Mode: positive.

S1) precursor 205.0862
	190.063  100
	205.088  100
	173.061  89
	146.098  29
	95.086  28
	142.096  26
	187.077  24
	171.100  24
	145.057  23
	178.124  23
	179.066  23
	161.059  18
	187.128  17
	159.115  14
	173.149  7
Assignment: Candidate ion formulas, none certain: C12H13O3+ 0.95. Assuming C12H13O3+: fragment formulas: 173.061 C11H9O2+, 161.059 C10H9O2+. Mass differences fit H2O to 187.077, CH4O to 173.061. RT 219 s.

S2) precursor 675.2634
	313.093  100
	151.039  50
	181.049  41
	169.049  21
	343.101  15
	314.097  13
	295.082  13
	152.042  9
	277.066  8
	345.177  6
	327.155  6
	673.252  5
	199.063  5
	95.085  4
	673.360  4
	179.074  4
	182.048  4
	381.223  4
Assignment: Tentatively COc1cc(CC(CO)C(CO)Cc2ccc(OC3OC(COC(=O)c4ccc(O)c(OC)c4)C(O)C(O)C3O)c(OC)c2)ccc1O or a related isomer (C34H42O14, [M+H]+). Class: Lignan glycosides. RT 211 s.
Peak assignments: 95.085 C7H11+; 151.039 C8H7O3+; 169.049 C8H9O4+; 181.049 C9H9O4+; 295.082 C14H15O7+; 313.093 C14H17O8+; 327.155 C20H23O4+; 343.101 C15H19O9+; 345.177 C13H29O10+
Chance of each structure for C34H42O14 [M+H]+: COc1cc(CC(CO)C(CO)Cc2ccc(OC3OC(COC(=O)c4ccc(O)c(OC)c4)C(O)C(O)C3O)c(OC)c2)ccc1O 0.55; none of these 0.45

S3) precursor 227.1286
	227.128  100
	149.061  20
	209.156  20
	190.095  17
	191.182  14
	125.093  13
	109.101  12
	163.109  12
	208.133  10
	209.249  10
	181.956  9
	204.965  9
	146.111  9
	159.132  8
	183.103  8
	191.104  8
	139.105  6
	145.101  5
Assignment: The ion is C12H19O4+. A better scan would help confirm this. RT 222 s.

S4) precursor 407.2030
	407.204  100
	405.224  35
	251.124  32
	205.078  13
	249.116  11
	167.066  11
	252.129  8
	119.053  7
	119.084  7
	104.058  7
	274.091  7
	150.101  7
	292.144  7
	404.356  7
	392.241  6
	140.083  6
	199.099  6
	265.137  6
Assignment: Best ion formula, uncertain: C22H31O7+. A better scan would help confirm this. Some main peaks are unassigned, so the spectrum may be mixed. RT 220 s.

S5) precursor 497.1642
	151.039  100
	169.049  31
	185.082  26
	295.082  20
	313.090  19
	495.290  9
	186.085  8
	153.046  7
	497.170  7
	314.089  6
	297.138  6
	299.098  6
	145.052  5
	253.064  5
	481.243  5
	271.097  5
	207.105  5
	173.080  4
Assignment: Likely formula C23H28O12 ([M+H]+, ion C23H29O12+). RT 200 s.
Peak assignments: 151.039 C8H7O3+; 169.049 C8H9O4+; 173.080 C8H13O4+; 271.097 C16H15O4+; 295.082 C14H15O7+; 299.098 C10H19O10+; 313.090 C14H17O8+
Chance of each structure for C23H28O12 [M+H]+: COc1cc(C(=O)OCC2OC(Oc3cc(OC)c(OC)c(OC)c3)C(O)C(O)C2O)ccc1O 0.15; none of these 0.85

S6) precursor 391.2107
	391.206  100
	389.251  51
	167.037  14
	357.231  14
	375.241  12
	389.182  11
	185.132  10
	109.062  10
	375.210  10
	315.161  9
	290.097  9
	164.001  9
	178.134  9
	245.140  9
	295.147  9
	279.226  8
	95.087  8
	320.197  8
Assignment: Best ion formula, uncertain: C20H32NaO6+. A better scan would help confirm this. RT 221 s.

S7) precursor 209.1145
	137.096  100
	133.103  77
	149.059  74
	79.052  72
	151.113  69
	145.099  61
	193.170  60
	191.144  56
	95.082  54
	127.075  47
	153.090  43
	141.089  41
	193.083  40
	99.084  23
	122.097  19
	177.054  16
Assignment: Mass differences fit CH2O2 + H2O to 145.099. RT 214 s.

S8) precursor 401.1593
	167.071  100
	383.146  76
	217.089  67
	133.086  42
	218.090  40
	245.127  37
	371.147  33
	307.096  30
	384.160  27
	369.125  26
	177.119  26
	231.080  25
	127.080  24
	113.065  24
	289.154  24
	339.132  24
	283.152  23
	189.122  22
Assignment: The ion is C22H25O7+. A better scan would help confirm this. Some main peaks are unassigned, so the spectrum may be mixed. RT 217 s.

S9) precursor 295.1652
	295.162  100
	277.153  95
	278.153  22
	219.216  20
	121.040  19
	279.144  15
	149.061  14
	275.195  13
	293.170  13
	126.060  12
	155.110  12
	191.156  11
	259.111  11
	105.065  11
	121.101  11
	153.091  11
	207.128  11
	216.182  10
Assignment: Best ion formula, uncertain: C15H23N2O4+. RT 203 s.
Peak assignments: 105.065 C3H9N2O2+; 121.040 C6H5N2O+; 121.101 C9H13+; 153.091 C9H13O2+; 277.153 C15H21N2O3+ loss of H2O; 295.162 C15H23N2O4+ precursor

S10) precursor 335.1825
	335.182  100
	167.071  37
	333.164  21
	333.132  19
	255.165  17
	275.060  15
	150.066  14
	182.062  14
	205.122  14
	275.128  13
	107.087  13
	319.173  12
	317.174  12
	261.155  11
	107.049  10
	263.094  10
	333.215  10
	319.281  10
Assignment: Best ion formula, uncertain: C19H27O5+. A better scan would help confirm this. RT 208 s.

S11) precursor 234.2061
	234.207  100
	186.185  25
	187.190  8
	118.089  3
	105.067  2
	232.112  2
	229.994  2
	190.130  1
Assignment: Likely formula C12H27NO3 ([M+H]+, ion C12H28NO3+). A better scan would help confirm this. RT 201 s.
Peak assignments: 186.185 C11H24NO+ loss of CH4O2; 234.207 C12H28NO3+ precursor
Chance of each structure for C12H27NO3 [M+H]+: N,N-bis(2-hydroxyethyl)octan-1-amine oxide, CCCCCCCC[N+]([O-])(CCO)CCO 0.41; none of these 0.59

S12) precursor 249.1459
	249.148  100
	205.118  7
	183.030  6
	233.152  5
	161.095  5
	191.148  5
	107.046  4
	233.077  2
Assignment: Tentatively Methyl dihydrojasmonate, CCCCCC1C(=O)CCC1CC(=O)OC (C13H22O3, [M+Na]+). RT 209 s.

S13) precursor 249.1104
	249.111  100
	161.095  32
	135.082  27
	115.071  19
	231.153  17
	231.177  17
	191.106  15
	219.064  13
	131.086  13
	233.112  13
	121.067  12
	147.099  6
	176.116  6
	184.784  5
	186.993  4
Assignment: Best ion formula, uncertain: C12H18NaO4+. A better scan would help confirm this. RT 222 s.

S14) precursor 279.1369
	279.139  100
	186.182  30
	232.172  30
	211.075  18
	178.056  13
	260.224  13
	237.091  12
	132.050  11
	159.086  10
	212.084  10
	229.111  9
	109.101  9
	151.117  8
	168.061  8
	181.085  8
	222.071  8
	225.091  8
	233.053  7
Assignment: Best ion formula, uncertain: C19H19O2+. A better scan would help confirm this. RT 206 s.

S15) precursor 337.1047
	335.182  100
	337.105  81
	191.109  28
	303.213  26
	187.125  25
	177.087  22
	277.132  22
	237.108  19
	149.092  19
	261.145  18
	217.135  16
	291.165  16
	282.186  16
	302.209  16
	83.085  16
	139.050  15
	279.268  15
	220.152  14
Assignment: Best ion formula, uncertain: C18H18NaO5+. This ion alone may not settle the call. Some main peaks are unassigned, so the spectrum may be mixed. RT 213 s.

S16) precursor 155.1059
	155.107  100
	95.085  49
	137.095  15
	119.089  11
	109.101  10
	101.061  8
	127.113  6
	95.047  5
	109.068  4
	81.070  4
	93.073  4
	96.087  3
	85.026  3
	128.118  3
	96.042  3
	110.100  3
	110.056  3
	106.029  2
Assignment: Likely formula C9H14O2 ([M+H]+, ion C9H15O2+). A better scan would help confirm this. RT 214 s.
Peak assignments: 81.070 C6H9+ loss of C3H6O2; 95.085 C7H11+ loss of C2H4O2; 109.101 C8H13+ loss of CH2O2; 127.113 C8H15O+ loss of CO; 137.095 C9H13O+ loss of H2O; 155.107 C9H15O2+ precursor
Chance of each structure for C9H14O2 [M+H]+: Octahydrocoumarin, trans-(-)-, O=C1CCC2CCCCC2O1 0.30; 5-pent-1-enyloxolan-2-one, CCCC=CC1CCC(=O)O1 0.16; 5-(3-methylbut-1-enyl)oxolan-2-one, CC(C)C=CC1CCC(=O)O1 0.04; 5-(2,2-dimethylcyclopropyl)oxolan-2-one, CC1(C)CC1C1CCC(=O)O1 0.03; none of these 0.47

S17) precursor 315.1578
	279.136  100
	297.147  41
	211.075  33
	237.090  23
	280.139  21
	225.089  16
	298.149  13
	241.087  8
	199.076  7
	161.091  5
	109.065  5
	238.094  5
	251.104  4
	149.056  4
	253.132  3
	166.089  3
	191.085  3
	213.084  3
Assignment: Tentatively Oc1ccc2cc1Oc1ccc(cc1)CCC(O)CC(O)CC2 or a related isomer (C19H22O4, [M+H]+). RT 205 s.
Peak assignments: 109.065 C7H9O+; 211.075 C14H11O2+; 225.089 C15H13O2+ loss of C4H10O2; 237.090 C16H13O2+ loss of C3H10O2; 241.087 C15H13O3+ loss of C4H10O; 279.136 C19H19O2+ loss of 2 H2O; 297.147 C19H21O3+ loss of H2O
Chance of each structure for C19H22O4 [M+H]+: Oc1ccc2cc1Oc1ccc(cc1)CCC(O)CC(O)CC2 0.27; Oc1ccc2cc1Oc1ccc(cc1)CCCCC(O)C(O)C2 (in silico) 0.04; Oc1ccc2cc1Oc1ccc(cc1)C(O)CCCC(O)CC2 0.04; Oc1ccc2cc1Oc1ccc(cc1)C(O)CC(O)CCCC2 0.03; none of these 0.62

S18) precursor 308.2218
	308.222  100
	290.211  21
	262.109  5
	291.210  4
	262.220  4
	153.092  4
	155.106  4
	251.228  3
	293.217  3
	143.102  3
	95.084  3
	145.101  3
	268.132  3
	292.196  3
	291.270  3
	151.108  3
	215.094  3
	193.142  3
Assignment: Likely formula C18H29NO3 ([M+H]+, ion C18H30NO3+). RT 224 s.

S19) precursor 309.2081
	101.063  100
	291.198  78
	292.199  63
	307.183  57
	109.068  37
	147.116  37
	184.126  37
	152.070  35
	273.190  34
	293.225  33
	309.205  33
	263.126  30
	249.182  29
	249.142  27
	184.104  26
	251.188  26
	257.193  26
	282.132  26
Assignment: Best ion formula, uncertain: C18H29O4+. A better scan would help confirm this. Some main peaks are unassigned, so the spectrum may be mixed. RT 215 s.

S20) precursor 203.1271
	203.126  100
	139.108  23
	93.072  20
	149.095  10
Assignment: The ion is C10H19O4+. RT 211 s.

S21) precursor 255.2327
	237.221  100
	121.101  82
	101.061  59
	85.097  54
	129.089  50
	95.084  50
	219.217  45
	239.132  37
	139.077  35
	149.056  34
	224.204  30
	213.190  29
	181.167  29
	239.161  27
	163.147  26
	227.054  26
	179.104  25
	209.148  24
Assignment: Best ion formula, uncertain: C16H31O2+. Some main peaks are unassigned, so the spectrum may be mixed. RT 207 s.

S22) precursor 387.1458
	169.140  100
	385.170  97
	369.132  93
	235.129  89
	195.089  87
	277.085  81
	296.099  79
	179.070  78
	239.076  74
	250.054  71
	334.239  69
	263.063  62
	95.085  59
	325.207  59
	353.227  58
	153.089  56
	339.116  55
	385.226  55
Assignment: Best ion formula, uncertain: C21H23O7+. A better scan would help confirm this. Some main peaks are unassigned, so the spectrum may be mixed. RT 223 s.

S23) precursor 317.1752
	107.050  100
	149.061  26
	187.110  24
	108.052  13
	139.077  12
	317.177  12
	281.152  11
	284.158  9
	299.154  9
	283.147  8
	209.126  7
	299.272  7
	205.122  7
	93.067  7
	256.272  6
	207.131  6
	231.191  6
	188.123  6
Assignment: Likely formula C19H24O4 ([M+H]+, ion C19H25O4+). RT 208 s.
Peak assignments: 107.050 C7H7O+; 187.110 C13H15O+; 205.122 C13H17O2+; 281.152 C19H21O2+ loss of 2 H2O; 317.177 C19H25O4+ precursor

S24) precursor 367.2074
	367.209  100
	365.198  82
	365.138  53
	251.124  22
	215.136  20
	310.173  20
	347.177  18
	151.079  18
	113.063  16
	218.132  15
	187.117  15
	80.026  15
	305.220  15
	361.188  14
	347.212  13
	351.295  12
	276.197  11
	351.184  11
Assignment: Best ion formula, uncertain: C20H31O6+. A better scan would help confirm this. Some main peaks are unassigned, so the spectrum may be mixed. RT 215 s.

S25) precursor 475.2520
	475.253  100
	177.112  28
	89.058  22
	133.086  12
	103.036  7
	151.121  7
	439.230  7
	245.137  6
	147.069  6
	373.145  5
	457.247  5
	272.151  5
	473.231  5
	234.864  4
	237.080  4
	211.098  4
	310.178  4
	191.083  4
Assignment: Best ion formula, uncertain: C21H40NaO10+. This ion alone may not settle the call. RT 224 s.

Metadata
Organism or sample type: Homo sapiens
Instrument: maXis
Preparation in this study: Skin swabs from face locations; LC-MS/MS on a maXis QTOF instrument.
Sample: treatment: Colgate facial cleanser; material: facial skin swab; time: day 1, 24 hours after first use
Project: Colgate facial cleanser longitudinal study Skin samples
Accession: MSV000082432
